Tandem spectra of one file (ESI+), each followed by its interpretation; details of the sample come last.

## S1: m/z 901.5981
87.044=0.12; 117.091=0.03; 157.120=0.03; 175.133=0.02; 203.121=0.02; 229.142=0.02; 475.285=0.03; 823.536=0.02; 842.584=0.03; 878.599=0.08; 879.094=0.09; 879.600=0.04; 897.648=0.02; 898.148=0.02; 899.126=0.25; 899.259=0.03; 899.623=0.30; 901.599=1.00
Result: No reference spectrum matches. No confident formula. Small ions: 117.091 C6H13O2+, 87.044 C4H7O2+. RT 9.5 min.

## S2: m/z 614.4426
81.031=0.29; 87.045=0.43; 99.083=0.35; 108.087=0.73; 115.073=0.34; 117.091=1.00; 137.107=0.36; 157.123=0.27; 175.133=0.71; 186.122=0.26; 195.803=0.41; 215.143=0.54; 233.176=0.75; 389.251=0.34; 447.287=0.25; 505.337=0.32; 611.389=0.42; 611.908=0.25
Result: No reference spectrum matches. No confident formula. Small ions: 117.091 C6H13O2+. RT 9.5 min.

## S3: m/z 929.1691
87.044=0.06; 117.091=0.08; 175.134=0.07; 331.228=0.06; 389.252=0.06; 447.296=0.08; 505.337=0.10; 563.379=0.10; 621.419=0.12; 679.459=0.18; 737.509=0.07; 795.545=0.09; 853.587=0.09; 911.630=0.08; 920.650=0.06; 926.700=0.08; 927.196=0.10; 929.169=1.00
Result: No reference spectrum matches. No confident formula. Small ions: 117.091 C6H13O2+, 87.044 C4H7O2+. RT 9.5 min.

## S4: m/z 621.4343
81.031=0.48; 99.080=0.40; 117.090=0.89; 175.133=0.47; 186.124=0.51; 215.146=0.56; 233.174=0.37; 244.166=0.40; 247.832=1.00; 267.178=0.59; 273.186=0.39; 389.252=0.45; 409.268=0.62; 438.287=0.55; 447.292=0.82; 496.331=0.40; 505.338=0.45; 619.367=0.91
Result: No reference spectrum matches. No confident formula. Small ions: 99.080 C6H11O+. RT 9.5 min.

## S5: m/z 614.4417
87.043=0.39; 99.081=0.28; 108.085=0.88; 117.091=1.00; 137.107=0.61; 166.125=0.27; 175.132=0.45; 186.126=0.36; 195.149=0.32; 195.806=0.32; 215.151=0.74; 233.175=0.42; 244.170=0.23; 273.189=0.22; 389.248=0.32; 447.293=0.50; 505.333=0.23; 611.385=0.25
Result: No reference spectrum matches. No confident formula. Small ions: 117.091 C6H13O2+. RT 9.6 min.

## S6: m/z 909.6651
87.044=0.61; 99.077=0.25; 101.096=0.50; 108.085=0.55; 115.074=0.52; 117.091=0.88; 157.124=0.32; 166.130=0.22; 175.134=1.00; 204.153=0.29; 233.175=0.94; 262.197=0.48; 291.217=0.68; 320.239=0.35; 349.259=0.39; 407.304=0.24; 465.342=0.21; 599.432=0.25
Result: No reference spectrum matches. No confident formula. Small ions: 117.091 C6H13O2+, 101.096 C6H13O+, 87.044 C4H7O2+. RT 9.6 min.

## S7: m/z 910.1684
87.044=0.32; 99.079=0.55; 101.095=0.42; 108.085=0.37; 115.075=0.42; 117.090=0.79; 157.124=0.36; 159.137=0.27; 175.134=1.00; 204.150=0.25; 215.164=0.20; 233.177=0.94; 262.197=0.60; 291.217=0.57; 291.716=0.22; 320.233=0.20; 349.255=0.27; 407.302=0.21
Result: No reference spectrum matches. No confident formula. Small ions: 87.044 C4H7O2+. RT 9.6 min.

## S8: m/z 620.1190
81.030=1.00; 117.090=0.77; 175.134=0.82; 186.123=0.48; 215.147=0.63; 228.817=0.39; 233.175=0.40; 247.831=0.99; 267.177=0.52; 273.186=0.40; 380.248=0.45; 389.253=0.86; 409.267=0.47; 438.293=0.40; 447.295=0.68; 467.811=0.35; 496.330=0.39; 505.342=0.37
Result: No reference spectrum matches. No confident formula. RT 9.6 min.

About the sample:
Species: Homo sapiens
MS platform: maXis
This injection: material: feces
Study: Danone fermentation study
Tags: fecal, fermentation, fermented foods
